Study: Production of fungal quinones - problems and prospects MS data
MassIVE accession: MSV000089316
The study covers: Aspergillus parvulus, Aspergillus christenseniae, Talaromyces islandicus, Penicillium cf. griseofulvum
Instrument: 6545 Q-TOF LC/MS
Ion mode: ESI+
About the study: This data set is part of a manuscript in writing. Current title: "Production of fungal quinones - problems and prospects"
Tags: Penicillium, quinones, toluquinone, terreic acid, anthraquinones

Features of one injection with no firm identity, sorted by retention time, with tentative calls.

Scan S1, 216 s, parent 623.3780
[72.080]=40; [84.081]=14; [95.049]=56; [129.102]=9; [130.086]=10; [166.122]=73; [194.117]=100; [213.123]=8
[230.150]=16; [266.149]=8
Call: Tentative composition C30H51N6O8+. Estimated probability 0.54.
Peaks: 266.149 C13H20N3O3+; 230.150 C10H20N3O3+; 213.123 C10H17N2O3+; 194.117 C11H16NO2+; 166.122 C10H16NO+; 130.086 C6H12NO2+; 129.102 C6H13N2O+; 95.049 C6H7O+; 84.081 C5H10N+; 72.080 C4H10N+

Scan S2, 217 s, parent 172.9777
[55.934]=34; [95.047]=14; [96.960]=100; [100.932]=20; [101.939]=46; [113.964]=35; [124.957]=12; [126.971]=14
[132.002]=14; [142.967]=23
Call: Reads as inorganic or metal-containing ion. Estimated probability 0.80.

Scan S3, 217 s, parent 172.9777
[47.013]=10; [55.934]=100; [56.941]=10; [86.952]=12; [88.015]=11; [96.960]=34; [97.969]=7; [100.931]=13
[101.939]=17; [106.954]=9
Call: Reads as inorganic or metal-containing ion. Estimated probability 0.80.

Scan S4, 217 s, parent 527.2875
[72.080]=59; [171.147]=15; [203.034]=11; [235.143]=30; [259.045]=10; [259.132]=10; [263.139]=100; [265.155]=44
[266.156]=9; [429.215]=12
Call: Tentatively Bilaid C, CC(C)C(NC(=O)C(N)Cc1ccc(O)cc1)C(=O)NC(C(=O)NC(Cc1ccccc1)C(=O)O)C(C)C or a related isomer (C28H38N4O6, [M+H]+). Estimated probability 0.54.
Ranked candidates for C28H38N4O6 [M+H]+: Bilaid C, CC(C)C(NC(=O)C(N)Cc1ccc(O)cc1)C(=O)NC(C(=O)NC(Cc1ccccc1)C(=O)O)C(C)C, p=0.54; something else, p=0.46
Peaks: 265.155 C14H21N2O3+; 263.139 C14H19N2O3+; 259.132 C16H19O3+; 259.045 C11H7N4O4+; 235.143 C13H19N2O2+; 72.080 C4H10N+

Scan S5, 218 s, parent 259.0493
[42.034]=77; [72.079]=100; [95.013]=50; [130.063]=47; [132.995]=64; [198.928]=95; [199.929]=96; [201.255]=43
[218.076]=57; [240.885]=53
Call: The ion is C14H8N2NaO2+. This ion alone may not settle the call. Some main peaks are unassigned, so the spectrum may be mixed.

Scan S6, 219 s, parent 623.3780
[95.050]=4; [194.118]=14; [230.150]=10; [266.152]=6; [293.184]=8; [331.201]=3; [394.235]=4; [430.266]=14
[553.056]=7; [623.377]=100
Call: Small ions: 95.050 C6H7O+. Formula: undetermined. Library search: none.

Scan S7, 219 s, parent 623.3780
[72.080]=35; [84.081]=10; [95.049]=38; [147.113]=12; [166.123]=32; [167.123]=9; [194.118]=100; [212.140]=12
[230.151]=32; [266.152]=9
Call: Tentative composition C30H51N6O8+. Estimated probability 0.54.
Peaks: 266.152 C18H20NO+; 194.118 C11H16NO2+; 166.123 C10H16NO+; 147.113 C6H15N2O2+; 95.049 C6H7O+; 84.081 C5H10N+; 72.080 C4H10N+

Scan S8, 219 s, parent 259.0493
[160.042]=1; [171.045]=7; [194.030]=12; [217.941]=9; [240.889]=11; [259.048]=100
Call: The ion is C14H8N2NaO2+. This ion alone may not settle the call.

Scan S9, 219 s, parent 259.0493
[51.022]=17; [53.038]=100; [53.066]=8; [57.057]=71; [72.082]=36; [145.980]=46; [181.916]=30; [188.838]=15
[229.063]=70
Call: The ion is C14H8N2NaO2+. This ion alone may not settle the call. Some main peaks are unassigned, so the spectrum may be mixed.

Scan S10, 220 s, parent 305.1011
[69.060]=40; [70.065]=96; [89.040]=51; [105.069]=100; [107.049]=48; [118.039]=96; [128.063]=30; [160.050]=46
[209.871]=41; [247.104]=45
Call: Small ions: 70.065 C4H8N+. Often a marker: 70.065 (proline immonium); isomers are possible. Formula: undetermined. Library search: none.

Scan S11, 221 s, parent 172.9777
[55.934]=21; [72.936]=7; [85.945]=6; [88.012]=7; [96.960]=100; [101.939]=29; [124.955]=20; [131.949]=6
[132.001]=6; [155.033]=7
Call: Reads as inorganic or metal-containing ion. Estimated probability 0.80.

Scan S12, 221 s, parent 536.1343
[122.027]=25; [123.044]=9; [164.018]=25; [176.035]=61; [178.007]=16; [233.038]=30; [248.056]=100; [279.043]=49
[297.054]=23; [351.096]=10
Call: Likely formula C23H25N3O10S ([M+H]+, ion C23H26N3O10S+). A better scan would help confirm this. Estimated probability 0.72.
Peaks: 351.096 C19H15N2O5+; 178.007 C7H4N3OS+; 164.018 C4H6NO6+; 123.044 C7H7O2+; 122.027 C3H8NO2S+

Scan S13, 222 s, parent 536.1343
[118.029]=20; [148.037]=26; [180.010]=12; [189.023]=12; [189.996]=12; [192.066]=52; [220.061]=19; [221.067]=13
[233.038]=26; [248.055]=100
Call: Likely formula C23H25N3O10S ([M+H]+, ion C23H26N3O10S+). A better scan would help confirm this. Estimated probability 0.72.
Peaks: 221.067 C11H11NO4+•; 220.061 C11H10NO4+; 192.066 C10H10NO3+; 189.023 C3H9O9+; 180.010 C8H6NO2S+; 118.029 C7H4NO+

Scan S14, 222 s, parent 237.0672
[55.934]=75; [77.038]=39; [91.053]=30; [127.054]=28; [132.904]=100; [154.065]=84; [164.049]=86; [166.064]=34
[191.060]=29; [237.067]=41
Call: Likely formula C14H8N2O2 ([M+H]+, ion C14H9N2O2+). Estimated probability 0.78.
Peaks: 237.067 precursor; 191.060 C13H7N2+ (CH2O2 lost); 166.064 C12H8N+ (C2HNO2 lost); 154.065 C11H8N+ (C3HNO2 lost); 127.054 C10H7+; 77.038 C6H5+

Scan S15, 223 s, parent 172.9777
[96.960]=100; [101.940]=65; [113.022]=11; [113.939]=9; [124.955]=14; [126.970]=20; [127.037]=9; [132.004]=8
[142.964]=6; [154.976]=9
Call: Reads as inorganic or metal-containing ion. Estimated probability 0.80.

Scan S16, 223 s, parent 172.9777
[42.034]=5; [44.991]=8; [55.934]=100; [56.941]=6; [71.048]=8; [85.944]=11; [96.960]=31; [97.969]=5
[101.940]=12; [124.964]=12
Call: Reads as inorganic or metal-containing ion. Estimated probability 0.80.

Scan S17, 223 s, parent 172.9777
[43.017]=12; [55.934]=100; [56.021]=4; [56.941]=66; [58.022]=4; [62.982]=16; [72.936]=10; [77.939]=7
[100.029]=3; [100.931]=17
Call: Reads as inorganic or metal-containing ion. Estimated probability 0.80.

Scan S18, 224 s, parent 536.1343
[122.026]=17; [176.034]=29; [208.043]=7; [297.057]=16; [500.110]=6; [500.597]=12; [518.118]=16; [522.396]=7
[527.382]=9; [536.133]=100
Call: Likely formula C23H25N3O10S ([M+H]+, ion C23H26N3O10S+). A better scan would help confirm this. Estimated probability 0.72.
Peaks: 536.133 precursor; 518.118 C23H24N3O9S+ (H2O lost); 500.110 C23H22N3O8S+ (2 H2O lost); 176.034 C9H6NO3+; 122.026 C3H8NO2S+

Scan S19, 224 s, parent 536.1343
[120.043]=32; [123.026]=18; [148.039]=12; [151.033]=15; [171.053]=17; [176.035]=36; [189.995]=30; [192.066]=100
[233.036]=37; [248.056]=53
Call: Likely formula C23H25N3O10S ([M+H]+, ion C23H26N3O10S+). A better scan would help confirm this. Estimated probability 0.72.
Peaks: 192.066 C10H10NO3+; 171.053 C7H9NO4+•; 151.033 C7H7N2S+; 148.039 C8H6NO2+; 123.026 C7H7S+

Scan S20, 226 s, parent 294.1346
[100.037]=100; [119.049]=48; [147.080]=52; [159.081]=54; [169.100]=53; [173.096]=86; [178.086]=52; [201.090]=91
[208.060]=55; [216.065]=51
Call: Likely formula C15H19NO5 ([M+H]+, ion C15H20NO5+). Estimated probability 0.82.
Peaks: 216.065 C12H10NO3+ (C3H10O2 lost); 208.060 C10H10NO4+ (C5H10O lost); 201.090 C13H13O2+ (C2H7NO3 lost); 178.086 C10H12NO2+; 173.096 C12H13O+; 169.100 C13H13+; 159.081 C11H11O+; 147.080 C10H11O+; 119.049 C8H7O+

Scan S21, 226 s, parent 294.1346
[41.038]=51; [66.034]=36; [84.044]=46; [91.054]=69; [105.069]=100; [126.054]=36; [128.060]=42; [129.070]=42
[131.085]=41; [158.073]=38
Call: Likely formula C15H19NO5 ([M+H]+, ion C15H20NO5+). Estimated probability 0.82.
Peaks: 158.073 C11H10O+•; 131.085 C10H11+; 129.070 C10H9+; 126.054 C6H8NO2+; 105.069 C8H9+; 91.054 C7H7+; 84.044 C4H6NO+; 66.034 C4H4N+; 41.038 C3H5+

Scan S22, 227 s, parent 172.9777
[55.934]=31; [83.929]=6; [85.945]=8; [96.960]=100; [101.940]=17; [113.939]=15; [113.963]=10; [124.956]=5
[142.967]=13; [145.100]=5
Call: Reads as inorganic or metal-containing ion. Estimated probability 0.80.

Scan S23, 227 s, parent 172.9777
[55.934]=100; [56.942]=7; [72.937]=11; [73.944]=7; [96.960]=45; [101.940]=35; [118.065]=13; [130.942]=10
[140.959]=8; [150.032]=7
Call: Reads as inorganic or metal-containing ion. Estimated probability 0.80.

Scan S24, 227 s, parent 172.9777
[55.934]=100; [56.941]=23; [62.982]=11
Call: Reads as inorganic or metal-containing ion. Estimated probability 0.80.

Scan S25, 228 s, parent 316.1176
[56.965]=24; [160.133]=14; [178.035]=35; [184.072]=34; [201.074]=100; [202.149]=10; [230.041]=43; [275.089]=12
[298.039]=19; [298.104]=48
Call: Mass differences fit H2O to 298.104, C5H8O4 to 184.072. Ranked ion formulas (unconfirmed): C10H23NO8P+, score 0.71; C15H19NNaO5+, score 0.13. Top candidate: [M+H]+ of C10H22NO8P. Under C10H23NO8P+: peaks explained: 298.104 C10H21NO7P+, 275.089 C8H20O8P+, 230.041 C5H13NO7P+, 201.074 C9H13O5+, 184.072 C5H15NO4P+, 160.133 C8H18NO2+. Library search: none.

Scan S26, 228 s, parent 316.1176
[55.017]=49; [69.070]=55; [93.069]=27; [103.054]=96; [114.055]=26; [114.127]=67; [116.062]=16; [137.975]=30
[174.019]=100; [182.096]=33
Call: Tentative composition C15H19NNaO5+. This ion alone may not settle the call. Estimated probability 0.81.
Peaks: 182.096 C13H12N+; 116.062 C9H8+•; 114.127 C7H16N+; 114.055 C5H8NO2+; 103.054 C8H7+; 93.069 C7H9+; 69.070 C5H9+; 55.017 C3H3O+

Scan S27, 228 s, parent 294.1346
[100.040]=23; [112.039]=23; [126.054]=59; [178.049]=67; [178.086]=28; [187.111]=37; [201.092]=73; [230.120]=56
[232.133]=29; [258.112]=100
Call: Likely formula C15H19NO5 ([M+H]+, ion C15H20NO5+). Estimated probability 0.77.
Peaks: 258.112 C15H16NO3+ (2 H2O lost); 232.133 C14H18NO2+ (CH2O3 lost); 187.111 C13H15O+; 178.086 C10H12NO2+; 178.049 C9H8NO3+; 126.054 C6H8NO2+; 112.039 C5H6NO2+; 100.040 C4H6NO2+

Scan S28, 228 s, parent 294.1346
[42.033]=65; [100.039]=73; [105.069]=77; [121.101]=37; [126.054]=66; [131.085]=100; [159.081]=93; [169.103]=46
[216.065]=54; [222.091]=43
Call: Likely formula C15H19NO5 ([M+H]+, ion C15H20NO5+). Estimated probability 0.82.
Peaks: 222.091 C15H12NO+ (H8O4 lost); 216.065 C12H10NO3+ (C3H10O2 lost); 159.081 C11H11O+; 131.085 C10H11+; 126.054 C6H8NO2+; 121.101 C9H13+; 105.069 C8H9+; 100.039 C4H6NO2+; 42.033 C2H4N+

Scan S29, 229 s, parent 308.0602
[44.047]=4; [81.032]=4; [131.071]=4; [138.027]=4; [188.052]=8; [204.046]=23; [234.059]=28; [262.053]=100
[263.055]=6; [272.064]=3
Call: Likely formula C14H13NO5S ([M+H]+, ion C14H14NO5S+). Estimated probability 0.75.
Ranked candidates for C14H13NO5S [M+H]+: CC(Oc1ccc(C=C2SC(=O)N(C)C2=O)cc1)C(=O)O, p=0.18; COc1ccc(C=C2SC(=O)N(C(C)C(=O)O)C2=O)cc1, p=0.09; something else, p=0.73
Peaks: 262.053 C13H12NO3S+ (CH2O2 lost); 234.059 C12H12NO2S+ (C2H2O3 lost); 204.046 C11H10NOS+; 188.052 C11H10NS+

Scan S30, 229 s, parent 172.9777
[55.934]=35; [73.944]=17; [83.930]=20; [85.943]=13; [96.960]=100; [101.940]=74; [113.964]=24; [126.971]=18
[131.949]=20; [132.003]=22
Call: Reads as inorganic or metal-containing ion. Estimated probability 0.80.
